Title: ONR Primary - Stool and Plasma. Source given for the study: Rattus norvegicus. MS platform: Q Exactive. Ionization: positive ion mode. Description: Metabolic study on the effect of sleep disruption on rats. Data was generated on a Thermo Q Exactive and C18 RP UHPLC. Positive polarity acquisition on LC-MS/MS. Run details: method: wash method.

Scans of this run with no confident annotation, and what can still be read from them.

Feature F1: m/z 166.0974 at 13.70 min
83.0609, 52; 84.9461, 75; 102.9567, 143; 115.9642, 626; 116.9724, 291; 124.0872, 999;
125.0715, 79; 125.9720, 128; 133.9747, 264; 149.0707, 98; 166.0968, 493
The ion is C8H12N3O+. A better scan would help confirm this.

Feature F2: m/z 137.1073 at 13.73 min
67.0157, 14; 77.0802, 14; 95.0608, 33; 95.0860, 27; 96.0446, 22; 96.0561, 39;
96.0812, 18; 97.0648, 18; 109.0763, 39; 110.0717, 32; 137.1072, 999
The ion is C8H13N2+.

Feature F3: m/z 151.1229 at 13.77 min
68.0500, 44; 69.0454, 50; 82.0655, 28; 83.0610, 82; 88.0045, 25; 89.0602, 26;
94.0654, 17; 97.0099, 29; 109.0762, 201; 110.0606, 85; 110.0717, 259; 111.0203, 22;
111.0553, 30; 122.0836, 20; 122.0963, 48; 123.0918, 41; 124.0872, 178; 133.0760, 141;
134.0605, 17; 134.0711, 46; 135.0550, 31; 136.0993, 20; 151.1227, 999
Best ion formula, uncertain: C9H15N2+.

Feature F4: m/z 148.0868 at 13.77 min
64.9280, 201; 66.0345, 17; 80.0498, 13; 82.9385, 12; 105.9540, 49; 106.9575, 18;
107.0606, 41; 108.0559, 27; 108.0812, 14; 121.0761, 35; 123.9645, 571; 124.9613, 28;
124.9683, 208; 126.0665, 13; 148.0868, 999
Best ion formula, uncertain: C8H10N3+. Possibly formed in the source.

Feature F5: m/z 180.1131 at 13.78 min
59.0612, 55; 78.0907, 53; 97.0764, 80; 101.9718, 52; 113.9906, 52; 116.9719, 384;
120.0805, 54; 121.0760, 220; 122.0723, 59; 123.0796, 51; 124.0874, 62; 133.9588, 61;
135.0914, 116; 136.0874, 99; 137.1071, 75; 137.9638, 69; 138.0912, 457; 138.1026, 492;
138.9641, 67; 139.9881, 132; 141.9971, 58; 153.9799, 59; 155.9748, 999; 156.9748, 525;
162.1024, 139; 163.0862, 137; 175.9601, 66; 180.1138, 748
C9H14N3O+; most likely C9H13N3O as [M+H]+. No structure assigned.

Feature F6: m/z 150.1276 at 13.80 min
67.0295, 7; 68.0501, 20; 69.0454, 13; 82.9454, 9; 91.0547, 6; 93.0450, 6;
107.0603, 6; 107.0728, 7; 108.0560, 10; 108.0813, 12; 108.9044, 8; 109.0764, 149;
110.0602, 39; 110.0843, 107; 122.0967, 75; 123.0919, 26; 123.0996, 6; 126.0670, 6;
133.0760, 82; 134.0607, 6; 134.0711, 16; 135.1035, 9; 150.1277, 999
The ion is C10H16N+.

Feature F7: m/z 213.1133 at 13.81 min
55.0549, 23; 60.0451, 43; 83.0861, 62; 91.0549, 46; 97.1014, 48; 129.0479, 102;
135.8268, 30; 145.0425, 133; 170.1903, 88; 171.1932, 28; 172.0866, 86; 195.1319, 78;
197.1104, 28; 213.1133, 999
The ion is C12H13N4+. This ion alone may not settle the call.

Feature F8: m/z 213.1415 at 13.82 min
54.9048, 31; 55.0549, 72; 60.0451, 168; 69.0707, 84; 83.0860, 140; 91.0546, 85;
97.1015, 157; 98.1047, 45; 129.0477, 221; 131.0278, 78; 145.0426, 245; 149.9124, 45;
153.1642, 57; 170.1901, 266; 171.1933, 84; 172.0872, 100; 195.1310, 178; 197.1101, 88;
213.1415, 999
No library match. Formula: undetermined. Mass differences fit H2O to 195.1310.

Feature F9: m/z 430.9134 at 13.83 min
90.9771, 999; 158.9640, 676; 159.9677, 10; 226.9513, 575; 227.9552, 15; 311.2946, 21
Reads as salt cluster ion (C6H6O12Na7+).

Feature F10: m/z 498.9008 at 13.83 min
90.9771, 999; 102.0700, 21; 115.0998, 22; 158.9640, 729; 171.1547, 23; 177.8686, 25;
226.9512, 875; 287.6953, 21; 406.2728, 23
Reads as salt cluster ion (C7H3O10F6Na6+).

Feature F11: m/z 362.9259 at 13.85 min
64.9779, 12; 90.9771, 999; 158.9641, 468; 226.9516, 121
Reads as salt cluster ion (C5H5O10Na6+).

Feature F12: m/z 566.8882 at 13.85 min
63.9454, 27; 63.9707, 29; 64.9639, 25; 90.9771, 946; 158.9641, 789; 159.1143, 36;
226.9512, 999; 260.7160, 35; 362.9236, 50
Reads as inorganic or metal-containing ion.

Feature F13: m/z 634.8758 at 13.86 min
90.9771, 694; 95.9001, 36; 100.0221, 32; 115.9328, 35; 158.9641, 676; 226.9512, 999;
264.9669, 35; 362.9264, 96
Reads as inorganic or metal-containing ion.

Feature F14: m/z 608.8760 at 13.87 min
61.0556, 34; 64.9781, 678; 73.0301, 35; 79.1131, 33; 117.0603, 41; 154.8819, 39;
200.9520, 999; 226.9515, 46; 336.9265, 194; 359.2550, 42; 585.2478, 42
Reads as inorganic or metal-containing ion.

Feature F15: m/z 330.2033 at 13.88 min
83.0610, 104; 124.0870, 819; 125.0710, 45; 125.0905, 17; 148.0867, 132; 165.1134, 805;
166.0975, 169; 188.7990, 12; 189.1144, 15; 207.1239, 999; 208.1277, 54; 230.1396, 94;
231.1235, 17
Best ion formula, uncertain: C16H24N7O+. This ion alone may not settle the call.
Annotated peaks: 230.1396 C12H16N5+ | 207.1239 C10H15N4O+ | 166.0975 C8H12N3O+ | 165.1134 C8H13N4+ | 148.0867 C8H10N3+ | 125.0710 C6H9N2O+ | 124.0870 C6H10N3+ | 83.0610 C4H7N2+

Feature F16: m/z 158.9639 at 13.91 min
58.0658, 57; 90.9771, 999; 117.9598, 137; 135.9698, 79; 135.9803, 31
Reads as inorganic or metal-containing ion.

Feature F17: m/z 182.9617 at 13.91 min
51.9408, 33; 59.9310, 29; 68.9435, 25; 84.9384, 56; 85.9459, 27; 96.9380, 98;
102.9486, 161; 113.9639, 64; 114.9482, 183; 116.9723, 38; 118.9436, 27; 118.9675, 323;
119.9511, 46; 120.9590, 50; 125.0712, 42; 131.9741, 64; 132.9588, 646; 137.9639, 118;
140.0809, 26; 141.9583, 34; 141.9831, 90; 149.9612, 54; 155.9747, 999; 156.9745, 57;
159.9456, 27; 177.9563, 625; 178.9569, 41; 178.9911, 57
Reads as inorganic or metal-containing ion.

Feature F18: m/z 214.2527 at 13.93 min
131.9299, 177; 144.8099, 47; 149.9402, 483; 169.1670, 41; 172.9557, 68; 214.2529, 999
Best ion formula, uncertain: C14H32N+.

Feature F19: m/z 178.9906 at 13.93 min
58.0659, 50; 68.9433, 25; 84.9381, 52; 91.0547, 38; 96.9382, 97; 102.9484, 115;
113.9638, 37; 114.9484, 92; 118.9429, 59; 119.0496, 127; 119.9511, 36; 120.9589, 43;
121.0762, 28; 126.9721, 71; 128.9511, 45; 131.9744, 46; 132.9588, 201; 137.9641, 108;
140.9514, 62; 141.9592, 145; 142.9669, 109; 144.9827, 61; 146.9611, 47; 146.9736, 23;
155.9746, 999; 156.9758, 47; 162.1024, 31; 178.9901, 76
Reads as inorganic or metal-containing ion.
